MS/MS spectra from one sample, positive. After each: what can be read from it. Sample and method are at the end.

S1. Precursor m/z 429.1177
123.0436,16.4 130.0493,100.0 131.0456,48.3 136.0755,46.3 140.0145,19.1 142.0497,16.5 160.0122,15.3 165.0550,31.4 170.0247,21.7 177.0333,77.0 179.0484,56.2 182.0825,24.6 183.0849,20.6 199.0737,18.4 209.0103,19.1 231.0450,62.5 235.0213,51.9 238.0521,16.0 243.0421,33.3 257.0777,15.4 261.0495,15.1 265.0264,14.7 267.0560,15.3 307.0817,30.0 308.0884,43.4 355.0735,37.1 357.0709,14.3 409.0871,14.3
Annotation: Low-mass fragments fit 142.0497 C6H8NO3+, 130.0493 C5H8NO3+. No formula scored well. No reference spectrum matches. tR 42 s.

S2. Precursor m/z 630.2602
81.0708,10.5 [C6H9+] 85.0290,10.9 [C4H5O2+] 107.0515,7.9 122.0289,10.0 125.0621,19.1 126.0615,14.4 129.0525,23.8 135.0316,8.6 142.0871,74.1 [C7H12NO2+] 142.1279,14.5 147.0650,13.1 [C6H11O4+] 152.0545,11.9 [C4H10NO5+] 160.0960,100.0 [C7H14NO3+] 161.1017,8.9 174.0470,9.8 224.9966,8.2 227.0999,23.6 291.1061,9.1 [C12H19O8+] 304.1450,10.9 [C21H20O2+•] 322.1517,13.5 323.1553,8.1 325.9287,7.9 328.0743,8.1 409.9207,8.1 424.1211,8.2 427.0358,7.9 482.1823,8.1 630.2573,10.0 [C25H44NO17+ (precursor)]
Annotation: Best ion formula, uncertain: C25H44NO17+. tR 55 s.

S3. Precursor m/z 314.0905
86.9752,11.3 97.0275,17.3 [C5H5O2+] 97.0437,8.7 98.0582,13.9 102.0566,14.5 110.0509,11.3 116.0686,14.3 119.0400,12.9 122.0730,9.3 130.0304,10.9 133.0543,10.7 136.0622,100.0 [C5H6N5+] 136.1198,10.7 137.0246,8.3 137.0626,18.1 140.0426,7.6 165.0223,9.1 165.0818,12.1 172.0645,6.8 [C5H10N5S+] 178.0691,11.9 182.9619,9.3 183.0990,8.5 185.0368,10.7 186.9775,7.0 201.0162,7.4 218.1000,7.2 220.0820,6.8 [C9H10N5O2+ loss of C2H6O2S] 227.1104,7.8
Annotation: [M+H]+ of C11H15N5O4S; probably 5'-Deoxy-5'-(methylsulfinyl)adenosine, C[S+]([O-])CC1OC(n2cnc3c(N)ncnc32)C(O)C1O or a near isomer. This scan alone may not settle the call. tR 58 s.
Candidates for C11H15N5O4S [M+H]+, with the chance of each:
45% 5'-Deoxy-5'-(methylsulfinyl)adenosine, C[S+]([O-])CC1OC(n2cnc3c(N)ncnc32)C(O)C1O
55% something else

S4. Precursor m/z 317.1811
84.0467,21.8 91.0551,8.6 [C7H7+] 101.0716,8.5 [C4H9N2O+] 116.0698,14.5 [C5H10NO2+] 124.0448,6.7 128.0742,7.9 129.0676,10.1 130.0496,100.0 [C5H8NO3+] 131.0530,22.1 141.0640,7.3 147.0746,20.1 147.9247,6.7 151.0753,15.2 [C9H11O2+] 152.0361,9.2 154.9995,7.5 156.0376,10.7 169.0748,7.8 170.0450,74.8 [C7H8NO4+] 170.0943,8.5 171.0487,7.5 172.0462,7.9 175.0269,8.6 183.0935,8.6 184.9628,8.1 187.0698,44.7 204.0977,24.3 [C7H14N3O4+] 217.1244,8.9 285.8971,6.7
Annotation: C13H25N4O5+; most likely C13H24N4O5 as [M+H]+. No structure assigned. tR 63 s.

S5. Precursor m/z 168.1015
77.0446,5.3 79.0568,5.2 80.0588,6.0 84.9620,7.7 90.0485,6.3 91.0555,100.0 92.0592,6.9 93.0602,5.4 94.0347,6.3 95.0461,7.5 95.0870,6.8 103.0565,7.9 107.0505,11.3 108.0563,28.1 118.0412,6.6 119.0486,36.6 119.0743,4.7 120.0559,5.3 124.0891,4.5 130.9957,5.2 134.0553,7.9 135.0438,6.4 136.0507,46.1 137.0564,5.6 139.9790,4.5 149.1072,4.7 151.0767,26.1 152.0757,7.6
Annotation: Composition C9H14NO2+; not identified further. This scan alone may not settle the call. tR 65 s.

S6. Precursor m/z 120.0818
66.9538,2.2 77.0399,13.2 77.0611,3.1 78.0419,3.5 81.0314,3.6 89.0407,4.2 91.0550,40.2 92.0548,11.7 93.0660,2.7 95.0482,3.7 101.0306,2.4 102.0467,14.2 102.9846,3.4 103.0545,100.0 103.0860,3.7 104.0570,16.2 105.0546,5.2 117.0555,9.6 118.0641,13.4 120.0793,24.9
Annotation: Neutral losses: NH3 to 103.0545. Low-mass fragments fit 103.0545 C8H7+, 91.0550 C7H7+. No formula scored well. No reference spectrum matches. tR 69 s.

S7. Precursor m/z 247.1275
84.0439,33.5 [C4H6NO+] 84.0635,8.9 85.0389,8.9 [C3H5N2O+] 85.9416,7.7 93.0687,8.0 98.0275,7.0 103.0542,10.4 [C8H7+] 110.0227,8.9 [C5H4NO2+] 111.0295,6.8 [C2H7O5+] 113.0521,10.2 113.1061,19.7 118.0871,10.1 [C5H12NO2+] 118.9190,9.9 119.0492,9.3 [C8H7O+] 120.0805,100.0 [C8H10N+] 121.0834,10.7 131.0455,12.3 [C4H7N2O3+] 131.0776,8.0 138.0888,11.1 141.0998,12.6 156.1019,11.7 [C8H14NO2+ loss of C2H5NO3] 165.0177,7.0 166.0826,30.3 183.1111,10.1 184.0956,38.3 [C9H14NO3+ loss of CH5NO2] 185.0963,11.0 187.1125,9.8 230.1016,8.6 [C10H16NO5+ loss of NH3]
Annotation: Best ion formula, uncertain: C10H19N2O5+. This spectrum alone may not be enough to confirm it. tR 72 s.

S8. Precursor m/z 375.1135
85.0280,5.1 [C4H5O2+] 103.0391,4.4 [C4H7O3+] 110.0350,100.0 [C4H4N3O+] 111.0373,6.1 112.0354,3.6 120.0813,8.9 [C8H10N+] 124.0606,3.7 128.0451,33.2 [C4H6N3O2+] 129.0497,3.3 133.0506,4.4 [C6H5N4+] 136.0512,3.2 148.0578,3.6 152.0466,9.8 153.0782,5.8 154.0545,3.4 167.0821,3.1 179.0559,3.9 180.0366,4.9 188.0441,4.6 197.0684,7.1 197.1257,7.8 206.0536,7.5 224.0622,5.4 225.0618,5.2 [C8H9N4O4+] 226.0616,3.2 243.0713,21.8 244.0736,5.0 255.0091,3.1
Annotation: Tentatively Nc1c(C(=O)NC(CC(=O)O)C(=O)O)ncn1C1OC(CO)C(O)C1O (C13H18N4O9, [M+H]+). Class: Purine nucleosides. tR 75 s.
Candidates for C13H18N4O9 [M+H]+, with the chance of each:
67% Nc1c(C(=O)NC(CC(=O)O)C(=O)O)ncn1C1OC(CO)C(O)C1O
33% something else

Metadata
Organism: Solanum tuberosum
Instrument: maXis Impact
Strain: All Blue
Method: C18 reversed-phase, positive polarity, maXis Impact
Treatment: raw (unprocessed)
Material: potato tuber
Flesh color: Purple
Study: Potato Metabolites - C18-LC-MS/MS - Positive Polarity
